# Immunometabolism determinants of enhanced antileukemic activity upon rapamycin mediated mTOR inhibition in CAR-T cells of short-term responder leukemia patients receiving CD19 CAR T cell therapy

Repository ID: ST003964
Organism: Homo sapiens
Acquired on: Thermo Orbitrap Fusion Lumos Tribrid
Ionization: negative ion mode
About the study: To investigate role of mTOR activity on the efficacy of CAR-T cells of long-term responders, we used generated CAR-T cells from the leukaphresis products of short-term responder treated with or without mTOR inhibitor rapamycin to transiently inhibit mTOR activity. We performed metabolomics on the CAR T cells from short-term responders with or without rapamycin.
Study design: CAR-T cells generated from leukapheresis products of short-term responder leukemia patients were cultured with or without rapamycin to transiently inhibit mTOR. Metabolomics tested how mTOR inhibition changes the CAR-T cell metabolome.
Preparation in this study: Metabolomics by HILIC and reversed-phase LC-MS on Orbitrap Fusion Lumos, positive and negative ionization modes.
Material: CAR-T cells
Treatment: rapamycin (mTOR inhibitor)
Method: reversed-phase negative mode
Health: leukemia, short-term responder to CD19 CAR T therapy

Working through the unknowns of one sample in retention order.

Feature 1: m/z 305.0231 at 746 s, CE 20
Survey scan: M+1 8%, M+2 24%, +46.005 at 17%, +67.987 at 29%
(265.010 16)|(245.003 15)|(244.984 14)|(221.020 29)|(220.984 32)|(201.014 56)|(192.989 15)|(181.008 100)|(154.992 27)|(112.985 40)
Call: No annotation.

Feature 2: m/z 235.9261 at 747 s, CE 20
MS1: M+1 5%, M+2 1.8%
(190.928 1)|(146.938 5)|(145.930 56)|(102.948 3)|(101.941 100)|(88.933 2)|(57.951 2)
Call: Likely inorganic or metal-containing ion.

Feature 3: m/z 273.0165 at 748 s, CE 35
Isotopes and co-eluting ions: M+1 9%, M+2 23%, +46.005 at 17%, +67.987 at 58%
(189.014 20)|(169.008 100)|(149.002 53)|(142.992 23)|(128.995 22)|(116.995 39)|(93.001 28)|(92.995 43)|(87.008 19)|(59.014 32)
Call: Unassigned.

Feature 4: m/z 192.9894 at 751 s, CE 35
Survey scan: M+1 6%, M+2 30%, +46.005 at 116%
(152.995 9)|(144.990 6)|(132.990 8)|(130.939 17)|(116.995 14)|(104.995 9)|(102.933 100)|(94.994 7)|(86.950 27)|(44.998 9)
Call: Tentative composition C5F7-. Another ion of the same compound would help confirm this. Much of the strong signal is not assigned to this ion.

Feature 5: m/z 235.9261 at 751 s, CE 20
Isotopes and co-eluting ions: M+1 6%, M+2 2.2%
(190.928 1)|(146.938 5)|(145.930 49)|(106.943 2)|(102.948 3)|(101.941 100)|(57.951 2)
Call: Likely inorganic or metal-containing ion.

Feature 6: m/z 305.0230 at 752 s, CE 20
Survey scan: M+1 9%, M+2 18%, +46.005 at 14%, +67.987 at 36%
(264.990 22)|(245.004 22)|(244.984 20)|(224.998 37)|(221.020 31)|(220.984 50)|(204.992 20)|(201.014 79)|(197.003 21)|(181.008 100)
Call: No confident match or formula.

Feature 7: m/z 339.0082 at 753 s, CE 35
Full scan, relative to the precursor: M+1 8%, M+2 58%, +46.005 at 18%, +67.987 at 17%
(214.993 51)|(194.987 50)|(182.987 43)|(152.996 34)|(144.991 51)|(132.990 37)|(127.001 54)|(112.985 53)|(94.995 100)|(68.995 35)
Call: No confident match or formula.

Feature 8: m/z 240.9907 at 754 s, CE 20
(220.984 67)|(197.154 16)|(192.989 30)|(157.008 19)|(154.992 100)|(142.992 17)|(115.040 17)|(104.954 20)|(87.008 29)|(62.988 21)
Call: Mass differences fit HF to 220.984. The spectrum may be mixed.

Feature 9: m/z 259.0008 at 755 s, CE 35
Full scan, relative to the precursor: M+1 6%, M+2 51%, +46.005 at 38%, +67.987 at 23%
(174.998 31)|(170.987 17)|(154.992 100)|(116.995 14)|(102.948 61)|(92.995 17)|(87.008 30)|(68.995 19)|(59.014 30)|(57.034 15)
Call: Not annotated.

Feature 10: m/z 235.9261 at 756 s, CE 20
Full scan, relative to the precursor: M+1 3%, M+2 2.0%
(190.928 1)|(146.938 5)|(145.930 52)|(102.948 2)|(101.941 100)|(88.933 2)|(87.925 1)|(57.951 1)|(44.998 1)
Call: Likely inorganic or metal-containing ion.

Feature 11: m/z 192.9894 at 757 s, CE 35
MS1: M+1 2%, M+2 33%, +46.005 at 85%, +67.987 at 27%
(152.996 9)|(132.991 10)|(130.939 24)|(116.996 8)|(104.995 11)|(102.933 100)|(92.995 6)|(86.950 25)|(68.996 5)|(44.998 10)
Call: Tentative composition C5F7-. Another ion of the same compound would help confirm this. Much of the strong signal is not assigned to this ion.

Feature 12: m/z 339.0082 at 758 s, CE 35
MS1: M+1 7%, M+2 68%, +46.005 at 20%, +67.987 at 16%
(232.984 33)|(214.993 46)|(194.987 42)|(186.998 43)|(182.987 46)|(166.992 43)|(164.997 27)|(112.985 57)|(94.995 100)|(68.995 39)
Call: Not annotated.

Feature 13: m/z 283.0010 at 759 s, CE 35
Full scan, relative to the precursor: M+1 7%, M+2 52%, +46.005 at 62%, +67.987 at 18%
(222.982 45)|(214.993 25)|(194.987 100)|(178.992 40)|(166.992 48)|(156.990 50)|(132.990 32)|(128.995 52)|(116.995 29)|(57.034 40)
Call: Unassigned.

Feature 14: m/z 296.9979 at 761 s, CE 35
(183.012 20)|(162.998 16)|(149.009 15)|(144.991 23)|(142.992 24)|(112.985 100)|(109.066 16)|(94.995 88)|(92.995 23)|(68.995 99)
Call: No confident match or formula. The spectrum may be mixed.

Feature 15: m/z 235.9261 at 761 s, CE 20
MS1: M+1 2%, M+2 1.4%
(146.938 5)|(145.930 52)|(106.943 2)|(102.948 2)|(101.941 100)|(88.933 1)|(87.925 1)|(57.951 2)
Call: Likely inorganic or metal-containing ion.

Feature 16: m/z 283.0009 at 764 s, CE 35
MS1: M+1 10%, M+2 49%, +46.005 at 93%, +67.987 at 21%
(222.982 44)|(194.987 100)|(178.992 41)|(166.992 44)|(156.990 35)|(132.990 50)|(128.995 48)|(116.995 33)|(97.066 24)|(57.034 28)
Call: Not annotated.

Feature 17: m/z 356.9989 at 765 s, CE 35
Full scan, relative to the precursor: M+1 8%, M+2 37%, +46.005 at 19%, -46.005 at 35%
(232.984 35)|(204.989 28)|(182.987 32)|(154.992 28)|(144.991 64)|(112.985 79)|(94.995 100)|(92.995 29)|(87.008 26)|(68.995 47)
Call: Not annotated.

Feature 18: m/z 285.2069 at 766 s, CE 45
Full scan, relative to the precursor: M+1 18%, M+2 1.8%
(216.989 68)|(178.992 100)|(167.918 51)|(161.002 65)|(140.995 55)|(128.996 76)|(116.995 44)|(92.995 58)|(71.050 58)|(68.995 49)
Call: Composition C16H29O4-; not identified further. Much of the strong signal is not assigned to this ion.

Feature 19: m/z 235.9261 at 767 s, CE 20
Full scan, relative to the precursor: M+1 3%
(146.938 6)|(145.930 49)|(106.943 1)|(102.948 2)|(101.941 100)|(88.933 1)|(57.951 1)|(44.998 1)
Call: Likely inorganic or metal-containing ion.

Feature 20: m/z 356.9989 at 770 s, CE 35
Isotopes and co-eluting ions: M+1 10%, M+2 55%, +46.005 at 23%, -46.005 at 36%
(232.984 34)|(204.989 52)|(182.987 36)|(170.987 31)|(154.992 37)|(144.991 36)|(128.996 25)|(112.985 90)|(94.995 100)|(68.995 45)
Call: Unknown.

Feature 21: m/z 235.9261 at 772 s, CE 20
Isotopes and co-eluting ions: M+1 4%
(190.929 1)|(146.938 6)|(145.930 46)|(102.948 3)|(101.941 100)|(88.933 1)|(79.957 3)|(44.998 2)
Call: Likely inorganic or metal-containing ion.

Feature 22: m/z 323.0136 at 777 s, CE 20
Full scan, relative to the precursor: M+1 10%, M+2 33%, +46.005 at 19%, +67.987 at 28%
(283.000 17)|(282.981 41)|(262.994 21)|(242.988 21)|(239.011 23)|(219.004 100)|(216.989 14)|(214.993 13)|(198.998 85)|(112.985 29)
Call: No confident match or formula.

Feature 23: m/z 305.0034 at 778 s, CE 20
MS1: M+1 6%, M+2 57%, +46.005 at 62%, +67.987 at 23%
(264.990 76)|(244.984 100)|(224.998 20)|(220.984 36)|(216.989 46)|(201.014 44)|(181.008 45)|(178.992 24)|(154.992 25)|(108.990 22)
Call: Not annotated.

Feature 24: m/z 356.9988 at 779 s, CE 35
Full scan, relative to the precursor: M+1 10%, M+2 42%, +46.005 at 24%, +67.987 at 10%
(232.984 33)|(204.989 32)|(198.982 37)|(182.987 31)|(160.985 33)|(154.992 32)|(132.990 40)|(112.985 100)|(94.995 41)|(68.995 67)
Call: No confident match or formula.

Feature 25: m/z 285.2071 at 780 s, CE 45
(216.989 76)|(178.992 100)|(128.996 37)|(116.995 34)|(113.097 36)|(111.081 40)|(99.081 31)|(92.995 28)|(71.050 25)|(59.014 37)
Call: Composition C16H29O4-; not identified further. Much of the strong signal is not assigned to this ion. The spectrum may be mixed.

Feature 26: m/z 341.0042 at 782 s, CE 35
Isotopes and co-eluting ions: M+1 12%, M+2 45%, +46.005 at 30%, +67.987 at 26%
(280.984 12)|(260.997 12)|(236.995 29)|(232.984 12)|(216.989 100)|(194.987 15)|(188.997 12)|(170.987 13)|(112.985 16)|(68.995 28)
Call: No annotation.

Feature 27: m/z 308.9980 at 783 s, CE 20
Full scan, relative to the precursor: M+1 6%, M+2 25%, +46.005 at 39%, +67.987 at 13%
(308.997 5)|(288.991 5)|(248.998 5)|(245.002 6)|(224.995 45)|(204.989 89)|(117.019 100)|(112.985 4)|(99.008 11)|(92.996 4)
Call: Unknown.

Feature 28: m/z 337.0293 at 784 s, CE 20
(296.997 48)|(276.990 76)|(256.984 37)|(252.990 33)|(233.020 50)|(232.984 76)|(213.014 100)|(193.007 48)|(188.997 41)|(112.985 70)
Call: Unknown. The spectrum may be mixed.

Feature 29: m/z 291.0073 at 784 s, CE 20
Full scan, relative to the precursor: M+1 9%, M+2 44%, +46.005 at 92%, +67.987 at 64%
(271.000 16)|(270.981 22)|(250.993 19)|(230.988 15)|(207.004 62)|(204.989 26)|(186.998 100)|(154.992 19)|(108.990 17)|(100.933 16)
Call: Mass differences fit HF to 271.000.

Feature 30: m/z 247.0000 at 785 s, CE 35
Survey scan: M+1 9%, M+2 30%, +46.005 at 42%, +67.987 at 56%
(226.993 29) (C8HF6O- (HF lost))|(206.987 45)|(198.998 37) (C7HF6- (CHFO lost))|(178.992 100) (C7F5- (CH2F2O lost))|(140.995 71)|(130.992 32)|(116.995 19) (C5F3-)|(116.928 20)|(92.995 32) (C3F3-)|(68.995 28) (CF3-)
Call: Likely formula C8H3F7O ([M-H]-, ion C8H2F7O-).
Candidates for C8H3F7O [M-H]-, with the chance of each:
- 4-fluoro-3,5-bis(trifluoromethyl)phenol, Oc1cc(C(F)(F)F)c(F)c(C(F)(F)F)c1, p=0.10
- 2-fluoro-3,5-bis(trifluoromethyl)phenol, Oc1cc(C(F)(F)F)cc(C(F)(F)F)c1F, p=0.08
- 3-fluoro-4,5-bis(trifluoromethyl)phenol, Oc1cc(F)c(C(F)(F)F)c(C(F)(F)F)c1, p=0.07
- 2-fluoro-3,4-bis(trifluoromethyl)phenol, Oc1ccc(C(F)(F)F)c(C(F)(F)F)c1F, p=0.04
- 3-fluoro-2,5-bis(trifluoromethyl)phenol, Oc1cc(C(F)(F)F)cc(F)c1C(F)(F)F, p=0.04
- none of these, p=0.67

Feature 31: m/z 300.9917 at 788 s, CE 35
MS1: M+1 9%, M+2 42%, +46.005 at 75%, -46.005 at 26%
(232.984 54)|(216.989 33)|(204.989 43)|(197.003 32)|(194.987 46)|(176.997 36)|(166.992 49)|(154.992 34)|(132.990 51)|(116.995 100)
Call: No annotation.

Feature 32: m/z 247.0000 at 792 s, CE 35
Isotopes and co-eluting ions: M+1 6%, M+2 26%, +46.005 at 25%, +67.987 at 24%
(246.999 36) (C8H2F7O- (precursor))|(226.994 38) (C8HF6O- (HF lost))|(206.987 46)|(198.998 86) (C7HF6- (CHFO lost))|(178.992 100) (C7F5- (CH2F2O lost))|(140.995 59)|(130.992 19)|(116.928 16)|(92.995 24) (C3F3-)|(68.995 23) (CF3-)
Call: Likely formula C8H3F7O ([M-H]-, ion C8H2F7O-).
Candidates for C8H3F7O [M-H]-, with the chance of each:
- 4-fluoro-3,5-bis(trifluoromethyl)phenol, Oc1cc(C(F)(F)F)c(F)c(C(F)(F)F)c1, p=0.10
- 2-fluoro-3,5-bis(trifluoromethyl)phenol, Oc1cc(C(F)(F)F)cc(C(F)(F)F)c1F, p=0.08
- 3-fluoro-4,5-bis(trifluoromethyl)phenol, Oc1cc(F)c(C(F)(F)F)c(C(F)(F)F)c1, p=0.07
- 2-fluoro-3,4-bis(trifluoromethyl)phenol, Oc1ccc(C(F)(F)F)c(C(F)(F)F)c1F, p=0.04
- 3-fluoro-2,5-bis(trifluoromethyl)phenol, Oc1cc(C(F)(F)F)cc(F)c1C(F)(F)F, p=0.04
- none of these, p=0.67

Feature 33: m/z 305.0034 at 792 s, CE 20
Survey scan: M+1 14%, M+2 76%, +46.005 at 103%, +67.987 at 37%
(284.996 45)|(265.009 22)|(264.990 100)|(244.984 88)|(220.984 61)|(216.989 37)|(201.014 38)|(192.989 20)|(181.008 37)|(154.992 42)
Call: Likely metal adduct ion.

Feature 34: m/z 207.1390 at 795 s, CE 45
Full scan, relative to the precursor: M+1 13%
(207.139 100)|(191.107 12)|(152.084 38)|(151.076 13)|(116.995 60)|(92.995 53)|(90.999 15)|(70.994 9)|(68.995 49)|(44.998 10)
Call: Likely formula C13H20O2 ([M-H]-, ion C13H19O2-). Much of the strong signal is not assigned to this ion.
